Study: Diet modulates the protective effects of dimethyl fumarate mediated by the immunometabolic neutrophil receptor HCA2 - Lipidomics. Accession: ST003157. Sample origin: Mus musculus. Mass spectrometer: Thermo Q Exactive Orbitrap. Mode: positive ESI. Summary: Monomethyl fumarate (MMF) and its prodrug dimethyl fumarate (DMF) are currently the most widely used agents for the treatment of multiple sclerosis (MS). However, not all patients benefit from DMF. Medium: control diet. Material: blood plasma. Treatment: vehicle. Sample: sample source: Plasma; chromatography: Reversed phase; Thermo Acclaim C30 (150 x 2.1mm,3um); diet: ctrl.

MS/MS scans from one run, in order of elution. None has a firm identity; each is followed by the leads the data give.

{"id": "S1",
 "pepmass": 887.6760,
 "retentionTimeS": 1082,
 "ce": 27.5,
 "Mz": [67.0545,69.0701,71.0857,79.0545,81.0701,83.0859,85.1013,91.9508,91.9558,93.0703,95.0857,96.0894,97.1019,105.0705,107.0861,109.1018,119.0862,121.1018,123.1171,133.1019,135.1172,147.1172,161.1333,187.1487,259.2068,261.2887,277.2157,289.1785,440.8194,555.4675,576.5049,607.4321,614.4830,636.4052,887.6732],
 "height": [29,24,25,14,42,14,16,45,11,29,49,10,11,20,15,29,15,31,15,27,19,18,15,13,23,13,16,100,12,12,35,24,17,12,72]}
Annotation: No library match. No formula scored well. Fragments with one fitting formula: 161.1333 C12H17+, 147.1172 C11H15+, 135.1172 C10H15+, 133.1019 C10H13+, 123.1171 C9H15+, 121.1018 C9H13+, 119.0862 C9H11+, 109.1018 C8H13+, 107.0861 C8H11+, 105.0705 C8H9+, 97.1019 C7H13+, 95.0857 C7H11+, 93.0703 C7H9+, 85.1013 C6H13+, 83.0859 C6H11+, 81.0701 C6H9+, 79.0545 C6H7+, 71.0857 C5H11+, 69.0701 C5H9+, 67.0545 C5H7+. The spectrum may be mixed.

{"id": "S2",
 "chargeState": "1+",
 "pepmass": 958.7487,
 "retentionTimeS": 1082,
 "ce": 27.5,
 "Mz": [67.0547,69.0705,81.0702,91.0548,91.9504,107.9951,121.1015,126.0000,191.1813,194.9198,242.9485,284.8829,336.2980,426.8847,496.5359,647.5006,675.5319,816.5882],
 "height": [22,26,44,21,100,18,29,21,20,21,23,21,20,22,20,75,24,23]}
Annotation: Tentative composition C59H101NNaO7+. Another ion of the same compound would help confirm this. (p = 0.90).
Fragment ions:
  67.0547 C5H7+
  69.0705 C5H9+
  81.0702 C6H9+
  91.0548 C7H7+
  121.1015 C9H13+
  191.1813 C14H23+
  816.5882 C50H81NaO7+•

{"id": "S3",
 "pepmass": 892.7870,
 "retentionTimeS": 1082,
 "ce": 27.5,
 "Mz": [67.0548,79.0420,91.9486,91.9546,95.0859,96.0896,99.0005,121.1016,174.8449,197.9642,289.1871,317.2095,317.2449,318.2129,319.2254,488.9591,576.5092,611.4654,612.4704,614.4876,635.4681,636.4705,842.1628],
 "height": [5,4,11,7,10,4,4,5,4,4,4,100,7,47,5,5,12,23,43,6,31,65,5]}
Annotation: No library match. No formula scored well. Fragments with one fitting formula: 121.1016 C9H13+, 95.0859 C7H11+. The spectrum may be mixed.

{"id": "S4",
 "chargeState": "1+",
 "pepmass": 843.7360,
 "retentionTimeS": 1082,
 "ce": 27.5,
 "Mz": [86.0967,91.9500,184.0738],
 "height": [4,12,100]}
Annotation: Probably SM 44:1;O2, C49H99N2O6P, as [M+H]+. (p = 0.88) The spectrum may be mixed.
Fragment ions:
  86.0967 C5H12N+
  184.0738 C5H15NO4P+

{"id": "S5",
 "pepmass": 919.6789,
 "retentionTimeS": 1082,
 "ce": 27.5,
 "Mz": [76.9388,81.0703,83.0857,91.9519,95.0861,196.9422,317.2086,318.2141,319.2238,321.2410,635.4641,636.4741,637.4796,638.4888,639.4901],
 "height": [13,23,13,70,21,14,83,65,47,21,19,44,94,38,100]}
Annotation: Tentative composition C59H92NaO6+. The spectrum may be mixed.
Fragment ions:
  81.0703 C6H9+
  83.0857 C6H11+
  95.0861 C7H11+
  317.2086 C18H30NaO3+
  319.2238 C18H32NaO3+
  637.4796 C39H66NaO5+

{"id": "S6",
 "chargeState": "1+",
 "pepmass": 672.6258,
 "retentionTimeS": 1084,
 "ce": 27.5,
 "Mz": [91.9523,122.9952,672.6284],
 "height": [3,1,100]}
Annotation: Tentative composition C42H83NNaO3+. Another ion of the same compound would help confirm this.

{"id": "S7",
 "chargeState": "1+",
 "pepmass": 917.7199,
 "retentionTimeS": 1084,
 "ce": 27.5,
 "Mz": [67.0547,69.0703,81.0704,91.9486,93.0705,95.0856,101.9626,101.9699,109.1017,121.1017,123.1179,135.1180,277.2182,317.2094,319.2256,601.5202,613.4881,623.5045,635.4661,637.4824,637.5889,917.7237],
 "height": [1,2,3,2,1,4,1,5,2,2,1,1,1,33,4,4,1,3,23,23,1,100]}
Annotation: Tentative composition C57H98NaO7+.
Fragment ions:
  67.0547 C5H7+
  69.0703 C5H9+
  81.0704 C6H9+
  95.0856 C7H11+
  109.1017 C8H13+
  121.1017 C9H13+
  317.2094 C18H30NaO3+
  613.4881 C39H65O5+
  917.7237 C57H98NaO7+ precursor

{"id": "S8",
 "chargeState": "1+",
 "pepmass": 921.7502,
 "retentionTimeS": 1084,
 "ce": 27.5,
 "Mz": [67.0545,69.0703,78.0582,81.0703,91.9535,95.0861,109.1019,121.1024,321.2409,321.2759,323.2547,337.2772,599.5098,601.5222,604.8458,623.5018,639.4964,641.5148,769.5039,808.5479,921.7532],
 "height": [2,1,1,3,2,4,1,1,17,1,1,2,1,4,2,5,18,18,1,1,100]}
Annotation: Tentative composition C57H102NaO7+.
Fragment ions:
  67.0545 C5H7+
  69.0703 C5H9+
  81.0703 C6H9+
  95.0861 C7H11+
  109.1019 C8H13+
  121.1024 C9H13+
  321.2409 C18H34NaO3+
  321.2759 C19H38NaO2+
  323.2547 C18H36NaO3+
  337.2772 C21H37O3+
  599.5098 C39H67O4+
  921.7532 C57H102NaO7+ precursor

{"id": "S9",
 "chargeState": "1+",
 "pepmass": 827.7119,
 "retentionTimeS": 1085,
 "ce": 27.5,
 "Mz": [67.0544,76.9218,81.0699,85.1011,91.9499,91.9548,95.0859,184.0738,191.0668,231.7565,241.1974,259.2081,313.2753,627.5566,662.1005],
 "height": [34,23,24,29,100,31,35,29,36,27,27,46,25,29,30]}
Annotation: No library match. No formula scored well. Fragments with one fitting formula: 95.0859 C7H11+, 85.1011 C6H13+, 81.0699 C6H9+, 67.0544 C5H7+.

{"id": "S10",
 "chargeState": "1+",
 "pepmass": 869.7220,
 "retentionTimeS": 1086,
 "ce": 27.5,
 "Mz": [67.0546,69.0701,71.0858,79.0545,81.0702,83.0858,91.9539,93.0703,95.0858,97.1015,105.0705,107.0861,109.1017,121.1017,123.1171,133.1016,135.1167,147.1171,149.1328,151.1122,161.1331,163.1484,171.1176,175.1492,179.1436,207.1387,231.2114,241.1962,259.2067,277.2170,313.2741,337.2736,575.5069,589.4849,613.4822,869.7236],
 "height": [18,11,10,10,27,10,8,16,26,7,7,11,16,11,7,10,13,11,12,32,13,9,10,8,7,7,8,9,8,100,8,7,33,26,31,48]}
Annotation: Tentative composition C53H98NaO7+.
Fragment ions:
  67.0546 C5H7+
  69.0701 C5H9+
  71.0858 C5H11+
  79.0545 C6H7+
  81.0702 C6H9+
  83.0858 C6H11+
  93.0703 C7H9+
  95.0858 C7H11+
  97.1015 C7H13+
  105.0705 C8H9+
  107.0861 C8H11+
  109.1017 C8H13+
  121.1017 C9H13+
  123.1171 C9H15+
  133.1016 C10H13+
  135.1167 C10H15+
  147.1171 C11H15+
  149.1328 C11H17+
  151.1122 C10H15O+
  161.1331 C12H17+
  163.1484 C12H19+
  171.1176 C13H15+
  175.1492 C13H19+
  179.1436 C12H19O+
  207.1387 C13H19O2+
  231.2114 C17H27+
  241.1962 C18H25+
  259.2067 C18H27O+
  277.2170 C18H29O2+
  313.2741 C19H37O3+
  613.4822 C37H66NaO5+
  869.7236 C53H98NaO7+ precursor

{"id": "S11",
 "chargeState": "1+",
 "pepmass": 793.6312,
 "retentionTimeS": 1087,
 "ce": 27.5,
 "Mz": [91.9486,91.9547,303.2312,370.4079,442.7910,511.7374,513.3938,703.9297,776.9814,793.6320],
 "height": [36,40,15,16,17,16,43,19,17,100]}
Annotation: Composition C49H86NaO6+; not identified further. A better scan would help confirm this. Much of the strong signal is not assigned to this ion.

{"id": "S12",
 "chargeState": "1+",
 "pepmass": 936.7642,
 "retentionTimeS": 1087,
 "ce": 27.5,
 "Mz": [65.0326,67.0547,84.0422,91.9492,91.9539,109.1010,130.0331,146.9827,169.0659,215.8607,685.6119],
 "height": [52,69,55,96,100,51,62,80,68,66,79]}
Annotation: Tentative composition C57H103NNaO7+. Another ion of the same compound would help confirm this. Much of the strong signal is not assigned to this ion.

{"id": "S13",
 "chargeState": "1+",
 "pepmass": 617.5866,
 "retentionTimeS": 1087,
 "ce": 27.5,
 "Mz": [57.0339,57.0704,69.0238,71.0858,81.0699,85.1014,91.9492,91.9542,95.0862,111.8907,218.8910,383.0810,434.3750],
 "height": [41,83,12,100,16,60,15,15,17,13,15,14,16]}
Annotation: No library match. Ranked ion formulas (unconfirmed): C41H77O3+ 0.78. Top candidate: [M+H]+ of C41H76O3. If C41H77O3+: assigned ions: 95.0862 C7H11+, 85.1014 C6H13+, 81.0699 C6H9+, 71.0858 C5H11+, 57.0704 C4H9+, 57.0339 C3H5O+.

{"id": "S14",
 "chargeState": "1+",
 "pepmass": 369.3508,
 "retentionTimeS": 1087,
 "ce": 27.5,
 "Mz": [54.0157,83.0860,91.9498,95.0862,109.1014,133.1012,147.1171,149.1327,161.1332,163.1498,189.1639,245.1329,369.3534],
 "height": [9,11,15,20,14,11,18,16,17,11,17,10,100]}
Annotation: Tentative composition C27H45+. (p = 0.84).
Fragment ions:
  83.0860 C6H11+
  95.0862 C7H11+
  109.1014 C8H13+
  133.1012 C10H13+
  147.1171 C11H15+
  149.1327 C11H17+
  161.1332 C12H17+
  163.1498 C12H19+
  189.1639 C14H21+
  369.3534 C27H45+ precursor

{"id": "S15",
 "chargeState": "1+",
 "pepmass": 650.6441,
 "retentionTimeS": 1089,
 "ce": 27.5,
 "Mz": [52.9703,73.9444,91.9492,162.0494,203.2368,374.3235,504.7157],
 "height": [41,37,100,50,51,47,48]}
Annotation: Tentative composition C42H84NO3+. A better scan would help confirm this. Much of the strong signal is not assigned to this ion.

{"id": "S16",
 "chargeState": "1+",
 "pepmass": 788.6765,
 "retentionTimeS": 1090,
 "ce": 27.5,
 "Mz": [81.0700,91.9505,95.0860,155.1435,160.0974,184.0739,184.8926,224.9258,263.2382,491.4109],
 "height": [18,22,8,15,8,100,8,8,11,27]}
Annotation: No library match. No formula scored well. Fragments with one fitting formula: 95.0860 C7H11+, 81.0700 C6H9+.
